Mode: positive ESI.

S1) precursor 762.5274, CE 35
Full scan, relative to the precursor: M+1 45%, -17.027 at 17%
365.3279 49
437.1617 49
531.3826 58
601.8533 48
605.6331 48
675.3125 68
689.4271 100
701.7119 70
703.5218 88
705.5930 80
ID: Ion formula probably C40H77NO10P+. Some main peaks are unassigned, so the spectrum may be mixed. tR 97.7 min.

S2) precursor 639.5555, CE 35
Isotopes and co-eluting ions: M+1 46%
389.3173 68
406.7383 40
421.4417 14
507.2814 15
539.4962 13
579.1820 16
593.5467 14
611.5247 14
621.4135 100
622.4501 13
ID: Ion formula probably C39H75O6+. A better scan would help confirm this. Some main peaks are unassigned, so the spectrum may be mixed. tR 96.8 min.

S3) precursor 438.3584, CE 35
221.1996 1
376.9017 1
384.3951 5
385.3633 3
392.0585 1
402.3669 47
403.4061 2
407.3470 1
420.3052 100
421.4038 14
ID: Ion formula probably C26H48NO4+. A better scan would help confirm this. Some main peaks are unassigned, so the spectrum may be mixed. tR 96.1 min.

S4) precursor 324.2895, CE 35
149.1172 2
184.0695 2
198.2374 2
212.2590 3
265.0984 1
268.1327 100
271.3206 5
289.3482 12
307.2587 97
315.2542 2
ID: Ion formula probably C20H38NO2+. Some main peaks are unassigned, so the spectrum may be mixed. The spectrum may be mixed. tR 97.3 min.

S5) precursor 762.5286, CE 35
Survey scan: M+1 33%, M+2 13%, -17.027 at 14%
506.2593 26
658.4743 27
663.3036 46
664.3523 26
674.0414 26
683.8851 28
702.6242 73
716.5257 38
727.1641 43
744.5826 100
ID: Ion formula probably C40H77NO10P+. Some main peaks are unassigned, so the spectrum may be mixed. tR 100.3 min.

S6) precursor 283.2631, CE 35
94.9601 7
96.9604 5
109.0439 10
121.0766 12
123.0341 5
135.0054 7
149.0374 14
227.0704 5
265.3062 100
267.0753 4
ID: The ion is C18H35O2+. A better scan would help confirm this. Some main peaks are unassigned, so the spectrum may be mixed. tR 95.6 min.

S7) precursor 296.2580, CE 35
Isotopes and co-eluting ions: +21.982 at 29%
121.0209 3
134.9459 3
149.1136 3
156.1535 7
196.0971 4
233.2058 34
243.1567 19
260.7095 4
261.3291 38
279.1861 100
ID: Ion formula probably C18H34NO2+. Some main peaks are unassigned, so the spectrum may be mixed. tR 90.9 min.

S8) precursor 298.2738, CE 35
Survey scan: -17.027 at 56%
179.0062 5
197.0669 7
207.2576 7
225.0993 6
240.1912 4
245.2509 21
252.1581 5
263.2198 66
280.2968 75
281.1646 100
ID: Ion formula probably C18H36NO2+. Some main peaks are unassigned, so the spectrum may be mixed. tR 94.0 min.

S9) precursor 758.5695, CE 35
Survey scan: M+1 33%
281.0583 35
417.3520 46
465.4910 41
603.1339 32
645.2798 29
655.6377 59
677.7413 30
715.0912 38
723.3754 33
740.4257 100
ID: Ion formula probably C42H81NO8P+. Some main peaks are unassigned, so the spectrum may be mixed. tR 91.6 min.

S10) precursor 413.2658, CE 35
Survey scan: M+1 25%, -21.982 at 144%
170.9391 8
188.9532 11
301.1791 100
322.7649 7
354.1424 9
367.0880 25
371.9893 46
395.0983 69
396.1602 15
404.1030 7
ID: Ion formula probably C24H38NaO4+. Some main peaks are unassigned, so the spectrum may be mixed. tR 105.3 min.

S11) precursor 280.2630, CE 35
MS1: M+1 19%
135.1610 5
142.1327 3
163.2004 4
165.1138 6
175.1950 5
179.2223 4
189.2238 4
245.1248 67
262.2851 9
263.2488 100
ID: Ion formula probably C18H34NO+. Another ion of the same compound would help confirm this. Some main peaks are unassigned, so the spectrum may be mixed. tR 95.1 min.

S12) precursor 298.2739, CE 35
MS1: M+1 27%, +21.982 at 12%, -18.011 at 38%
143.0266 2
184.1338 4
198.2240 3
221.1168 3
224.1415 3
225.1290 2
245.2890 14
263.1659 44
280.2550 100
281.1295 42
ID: Ion formula probably C18H36NO2+. Some main peaks are unassigned, so the spectrum may be mixed. tR 95.3 min.

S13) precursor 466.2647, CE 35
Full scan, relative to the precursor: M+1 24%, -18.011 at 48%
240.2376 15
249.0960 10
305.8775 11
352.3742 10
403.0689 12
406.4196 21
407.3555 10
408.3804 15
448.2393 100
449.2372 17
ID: Mass differences fit NH3 to 449.2372. tR 100.1 min.

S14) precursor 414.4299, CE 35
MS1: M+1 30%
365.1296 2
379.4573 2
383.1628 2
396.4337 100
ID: The ion is C26H56NO2+. A better scan would help confirm this. Some main peaks are unassigned, so the spectrum may be mixed. tR 91.0 min.

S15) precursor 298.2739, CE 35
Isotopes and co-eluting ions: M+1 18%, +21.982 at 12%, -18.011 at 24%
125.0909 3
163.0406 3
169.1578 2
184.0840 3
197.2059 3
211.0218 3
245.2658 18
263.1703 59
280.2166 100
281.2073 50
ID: Ion formula probably C18H36NO2+. Some main peaks are unassigned, so the spectrum may be mixed. tR 94.9 min.

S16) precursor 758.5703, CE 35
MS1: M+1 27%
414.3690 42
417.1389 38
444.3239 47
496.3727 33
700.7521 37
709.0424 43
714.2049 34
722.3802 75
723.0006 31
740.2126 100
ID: Ion formula probably C42H81NO8P+. Some main peaks are unassigned, so the spectrum may be mixed. tR 92.4 min.

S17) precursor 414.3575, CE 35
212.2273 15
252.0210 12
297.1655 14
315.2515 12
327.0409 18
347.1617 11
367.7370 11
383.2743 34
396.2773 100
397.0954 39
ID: Ion formula probably C24H48NO4+. Some main peaks are unassigned, so the spectrum may be mixed. The spectrum may be mixed. tR 99.8 min.

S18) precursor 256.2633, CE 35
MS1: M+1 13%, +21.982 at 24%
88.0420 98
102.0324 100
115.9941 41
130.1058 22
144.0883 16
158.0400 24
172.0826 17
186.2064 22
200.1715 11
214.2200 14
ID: Ion formula probably C16H34NO+. Some main peaks are unassigned, so the spectrum may be mixed. tR 104.1 min.

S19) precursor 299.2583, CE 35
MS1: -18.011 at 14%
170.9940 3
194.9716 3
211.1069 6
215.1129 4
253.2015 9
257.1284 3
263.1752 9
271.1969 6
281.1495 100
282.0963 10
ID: The ion is C18H35O3+. A better scan would help confirm this. Some main peaks are unassigned, so the spectrum may be mixed. tR 97.3 min.

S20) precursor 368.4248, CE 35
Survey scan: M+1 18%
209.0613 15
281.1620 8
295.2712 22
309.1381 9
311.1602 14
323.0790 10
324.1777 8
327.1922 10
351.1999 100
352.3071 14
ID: Ion formula probably C25H54N+. Some main peaks are unassigned, so the spectrum may be mixed. tR 92.1 min.

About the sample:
Mass spectrometer: LTQ-FT (Thermo Fisher Scientific)
Sample metadata: a blank or control run
Study: LC-MS analysis of parsley
